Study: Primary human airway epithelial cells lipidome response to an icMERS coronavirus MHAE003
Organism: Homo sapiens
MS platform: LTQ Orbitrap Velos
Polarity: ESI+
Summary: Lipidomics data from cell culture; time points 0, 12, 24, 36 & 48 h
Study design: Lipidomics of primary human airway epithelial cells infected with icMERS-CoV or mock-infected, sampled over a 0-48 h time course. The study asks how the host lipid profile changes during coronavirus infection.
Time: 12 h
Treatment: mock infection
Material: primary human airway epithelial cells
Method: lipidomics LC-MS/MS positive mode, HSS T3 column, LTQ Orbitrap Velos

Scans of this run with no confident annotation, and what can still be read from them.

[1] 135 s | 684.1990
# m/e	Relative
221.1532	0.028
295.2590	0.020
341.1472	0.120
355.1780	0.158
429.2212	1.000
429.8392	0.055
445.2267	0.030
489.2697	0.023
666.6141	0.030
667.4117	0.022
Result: Reads as siloxane background ion. This scan alone may not settle the call. Estimated probability 0.93.

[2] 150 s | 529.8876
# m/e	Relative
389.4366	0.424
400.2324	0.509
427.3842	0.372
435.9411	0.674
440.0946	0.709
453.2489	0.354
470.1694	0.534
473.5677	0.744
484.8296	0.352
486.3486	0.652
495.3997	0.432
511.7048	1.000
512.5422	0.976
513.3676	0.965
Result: Reads as inorganic or metal-containing ion. This scan alone may not settle the call. Estimated probability 0.78.

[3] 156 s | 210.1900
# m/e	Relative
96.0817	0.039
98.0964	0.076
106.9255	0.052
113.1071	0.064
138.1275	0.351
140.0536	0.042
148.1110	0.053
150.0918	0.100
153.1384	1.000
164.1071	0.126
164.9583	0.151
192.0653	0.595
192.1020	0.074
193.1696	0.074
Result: Unknown.

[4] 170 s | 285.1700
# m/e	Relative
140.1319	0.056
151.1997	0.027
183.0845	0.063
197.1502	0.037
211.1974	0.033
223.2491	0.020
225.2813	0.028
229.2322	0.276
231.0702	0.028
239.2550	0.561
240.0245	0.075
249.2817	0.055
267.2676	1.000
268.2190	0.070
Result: Composition C15H25O5+; not identified further. This scan alone may not settle the call. Some main peaks are unassigned, so the spectrum may be mixed.

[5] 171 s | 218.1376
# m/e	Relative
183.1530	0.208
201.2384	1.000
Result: Ion formula probably C10H20NO4+. Some main peaks are unassigned, so the spectrum may be mixed.

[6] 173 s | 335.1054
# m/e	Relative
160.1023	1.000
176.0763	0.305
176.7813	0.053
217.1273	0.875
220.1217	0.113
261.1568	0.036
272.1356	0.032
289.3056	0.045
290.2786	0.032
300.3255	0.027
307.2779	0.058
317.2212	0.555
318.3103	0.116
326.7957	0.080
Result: Composition C16H19N2O4S+; not identified further. This scan alone may not settle the call. Some main peaks are unassigned, so the spectrum may be mixed.

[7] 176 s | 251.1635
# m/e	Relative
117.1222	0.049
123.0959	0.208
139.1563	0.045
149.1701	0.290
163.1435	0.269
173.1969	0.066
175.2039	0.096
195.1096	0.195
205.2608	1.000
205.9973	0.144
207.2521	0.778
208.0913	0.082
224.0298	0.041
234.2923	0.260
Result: Composition C15H23O3+; not identified further. This scan alone may not settle the call. Some main peaks are unassigned, so the spectrum may be mixed.

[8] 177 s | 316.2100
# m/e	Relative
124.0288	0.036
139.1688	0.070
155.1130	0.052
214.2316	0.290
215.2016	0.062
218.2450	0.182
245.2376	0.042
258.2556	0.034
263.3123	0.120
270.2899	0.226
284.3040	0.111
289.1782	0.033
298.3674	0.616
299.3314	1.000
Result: Ion formula probably C16H30NO5+. This scan alone may not settle the call. Some main peaks are unassigned, so the spectrum may be mixed.

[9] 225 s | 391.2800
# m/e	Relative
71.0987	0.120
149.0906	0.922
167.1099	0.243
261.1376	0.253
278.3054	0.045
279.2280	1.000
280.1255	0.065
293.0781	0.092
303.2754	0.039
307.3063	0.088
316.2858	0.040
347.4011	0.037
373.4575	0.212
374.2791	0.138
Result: Ion formula probably C24H39O4+. This scan alone may not settle the call. Some main peaks are unassigned, so the spectrum may be mixed.

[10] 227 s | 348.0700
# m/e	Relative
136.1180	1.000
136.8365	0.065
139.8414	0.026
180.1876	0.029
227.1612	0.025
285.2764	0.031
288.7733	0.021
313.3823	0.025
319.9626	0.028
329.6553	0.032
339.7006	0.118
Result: Ion formula probably C10H15N5O7P+. This scan alone may not settle the call.

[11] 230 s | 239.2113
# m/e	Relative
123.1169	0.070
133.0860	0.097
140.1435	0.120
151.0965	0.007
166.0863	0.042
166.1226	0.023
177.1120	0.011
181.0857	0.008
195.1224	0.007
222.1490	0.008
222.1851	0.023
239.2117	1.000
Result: Ion formula probably C14H27N2O+. Another ion of the same compound would help confirm this. Estimated probability 0.70.
Peaks: m/z 123.1169 C9H15+; m/z 140.1435 C9H18N+ (C5H9NO lost); m/z 166.1226 C10H16NO+ (C4H11N lost); m/z 222.1851 C14H24NO+ (NH3 lost); m/z 239.2117 C14H27N2O+ (precursor)

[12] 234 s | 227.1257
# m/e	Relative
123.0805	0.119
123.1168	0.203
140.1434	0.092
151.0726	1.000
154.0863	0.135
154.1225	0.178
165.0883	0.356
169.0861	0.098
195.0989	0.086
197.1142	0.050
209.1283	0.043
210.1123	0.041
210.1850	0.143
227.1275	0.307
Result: Ion formula probably C12H19O4+. The call may need more than this one scan.

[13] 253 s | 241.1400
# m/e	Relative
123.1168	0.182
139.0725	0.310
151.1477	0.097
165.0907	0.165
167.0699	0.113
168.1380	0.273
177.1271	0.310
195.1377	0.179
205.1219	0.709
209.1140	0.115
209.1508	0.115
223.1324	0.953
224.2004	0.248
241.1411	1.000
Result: Losses from the precursor: CH4O to 209.1140.

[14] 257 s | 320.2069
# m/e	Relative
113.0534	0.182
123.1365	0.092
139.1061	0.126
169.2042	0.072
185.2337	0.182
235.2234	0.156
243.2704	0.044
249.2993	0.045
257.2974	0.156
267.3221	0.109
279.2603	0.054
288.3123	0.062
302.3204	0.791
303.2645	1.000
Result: Ion formula probably C15H30NO6+. This scan alone may not settle the call. Some main peaks are unassigned, so the spectrum may be mixed.

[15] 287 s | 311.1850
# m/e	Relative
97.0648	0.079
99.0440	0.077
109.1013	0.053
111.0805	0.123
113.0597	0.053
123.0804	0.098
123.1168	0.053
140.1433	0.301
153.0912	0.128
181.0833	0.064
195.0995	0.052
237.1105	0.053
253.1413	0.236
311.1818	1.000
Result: By mass alone: 140.1433 C9H18N+, 123.1168 C9H15+, 109.1013 C8H13+.

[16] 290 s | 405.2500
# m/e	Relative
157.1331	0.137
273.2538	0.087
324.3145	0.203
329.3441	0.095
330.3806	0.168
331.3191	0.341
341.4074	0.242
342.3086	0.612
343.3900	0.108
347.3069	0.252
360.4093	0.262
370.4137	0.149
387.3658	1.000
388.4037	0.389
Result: No annotation.

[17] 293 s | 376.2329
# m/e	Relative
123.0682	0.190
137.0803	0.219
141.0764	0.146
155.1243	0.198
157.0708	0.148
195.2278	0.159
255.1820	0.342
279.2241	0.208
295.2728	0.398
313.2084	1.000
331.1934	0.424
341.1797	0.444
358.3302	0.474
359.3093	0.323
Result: Composition C18H34NO7+; not identified further. This scan alone may not settle the call. Some main peaks are unassigned, so the spectrum may be mixed.

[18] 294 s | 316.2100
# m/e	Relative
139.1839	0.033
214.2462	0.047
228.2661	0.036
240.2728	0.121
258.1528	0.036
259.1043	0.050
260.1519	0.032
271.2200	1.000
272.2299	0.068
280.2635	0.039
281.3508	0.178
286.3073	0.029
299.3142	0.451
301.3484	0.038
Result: Ion formula probably C16H30NO5+. This scan alone may not settle the call. Some main peaks are unassigned, so the spectrum may be mixed.

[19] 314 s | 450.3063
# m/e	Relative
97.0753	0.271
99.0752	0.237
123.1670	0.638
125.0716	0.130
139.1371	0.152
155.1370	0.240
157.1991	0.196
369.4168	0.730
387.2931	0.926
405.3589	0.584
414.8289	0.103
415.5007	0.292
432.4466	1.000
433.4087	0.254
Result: By mass alone: 125.0716 C6H9N2O+.

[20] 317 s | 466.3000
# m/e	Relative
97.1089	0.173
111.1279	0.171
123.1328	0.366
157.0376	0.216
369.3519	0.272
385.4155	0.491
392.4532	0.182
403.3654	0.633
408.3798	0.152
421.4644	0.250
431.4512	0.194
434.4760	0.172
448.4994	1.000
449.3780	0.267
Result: Ion formula probably C22H44NO9+. This scan alone may not settle the call. Some main peaks are unassigned, so the spectrum may be mixed.

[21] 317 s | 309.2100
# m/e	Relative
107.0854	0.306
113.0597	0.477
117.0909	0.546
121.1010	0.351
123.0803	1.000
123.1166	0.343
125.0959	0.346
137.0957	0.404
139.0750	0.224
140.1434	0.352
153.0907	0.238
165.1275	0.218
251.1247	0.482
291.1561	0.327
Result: By mass alone: 140.1434 C9H18N+, 123.1166 C9H15+, 121.1010 C9H13+, 107.0854 C8H11+.

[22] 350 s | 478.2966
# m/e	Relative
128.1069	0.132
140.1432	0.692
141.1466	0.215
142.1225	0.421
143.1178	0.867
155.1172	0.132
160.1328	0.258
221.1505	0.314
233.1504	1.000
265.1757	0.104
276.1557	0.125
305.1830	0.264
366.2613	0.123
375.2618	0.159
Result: By mass alone: 140.1432 C9H18N+.

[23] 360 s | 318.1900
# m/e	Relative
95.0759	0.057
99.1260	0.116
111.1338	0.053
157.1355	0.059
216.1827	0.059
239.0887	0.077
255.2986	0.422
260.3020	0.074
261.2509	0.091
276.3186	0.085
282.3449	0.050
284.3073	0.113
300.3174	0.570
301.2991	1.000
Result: Ion formula probably C15H28NO6+. This scan alone may not settle the call.

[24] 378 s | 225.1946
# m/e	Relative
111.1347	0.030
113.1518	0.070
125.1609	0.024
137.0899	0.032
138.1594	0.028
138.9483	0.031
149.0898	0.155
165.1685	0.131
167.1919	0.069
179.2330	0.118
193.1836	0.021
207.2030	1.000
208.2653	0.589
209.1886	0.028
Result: Composition C13H25N2O+; not identified further. This scan alone may not settle the call. Some main peaks are unassigned, so the spectrum may be mixed.

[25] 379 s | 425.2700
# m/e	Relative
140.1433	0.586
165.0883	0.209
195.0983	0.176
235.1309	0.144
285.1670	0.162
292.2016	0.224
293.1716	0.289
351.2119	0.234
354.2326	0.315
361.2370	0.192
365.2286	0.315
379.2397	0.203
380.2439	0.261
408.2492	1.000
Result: By mass alone: 140.1433 C9H18N+.

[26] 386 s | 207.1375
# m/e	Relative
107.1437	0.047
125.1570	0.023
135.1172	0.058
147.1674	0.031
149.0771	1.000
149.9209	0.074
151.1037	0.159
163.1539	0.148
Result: Composition C13H19O2+; not identified further. This scan alone may not settle the call. Some main peaks are unassigned, so the spectrum may be mixed.

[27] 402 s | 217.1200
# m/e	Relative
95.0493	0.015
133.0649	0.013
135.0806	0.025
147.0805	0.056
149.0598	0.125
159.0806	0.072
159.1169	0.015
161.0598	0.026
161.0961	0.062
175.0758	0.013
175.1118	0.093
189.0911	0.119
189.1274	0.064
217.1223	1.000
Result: Ion C14H17O2+, likely [M+H]+ of C14H16O2; structure open. Estimated probability 0.76.
Peaks: m/z 95.0493 C6H7O+; m/z 133.0649 C9H9O+ (C5H8O lost); m/z 135.0806 C9H11O+ (C5H6O lost); m/z 147.0805 C10H11O+ (C4H6O lost); m/z 149.0598 C9H9O2+ (C5H8 lost); m/z 159.0806 C11H11O+ (C3H6O lost); m/z 159.1169 C12H15+ (C2H2O2 lost); m/z 161.0598 C10H9O2+ (C4H8 lost); m/z 161.0961 C11H13O+ (C3H4O lost); m/z 175.0758 C11H11O2+ (C3H6 lost); m/z 175.1118 C12H15O+ (C2H2O lost); m/z 189.0911 C12H13O2+ (C2H4 lost); m/z 189.1274 C13H17O+ (CO lost); m/z 217.1223 C14H17O2+ (precursor)

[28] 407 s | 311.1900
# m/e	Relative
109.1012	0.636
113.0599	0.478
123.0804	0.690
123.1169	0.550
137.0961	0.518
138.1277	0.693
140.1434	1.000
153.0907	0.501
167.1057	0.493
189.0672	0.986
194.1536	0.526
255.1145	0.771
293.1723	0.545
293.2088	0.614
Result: By mass alone: 140.1434 C9H18N+, 138.1277 C9H16N+, 123.1169 C9H15+, 109.1012 C8H13+.

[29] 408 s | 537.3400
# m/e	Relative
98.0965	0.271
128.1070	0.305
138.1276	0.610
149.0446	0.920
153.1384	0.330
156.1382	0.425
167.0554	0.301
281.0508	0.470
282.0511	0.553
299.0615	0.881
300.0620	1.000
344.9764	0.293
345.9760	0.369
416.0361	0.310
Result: By mass alone: 153.1384 C9H17N2+, 138.1276 C9H16N+, 98.0965 C6H12N+.
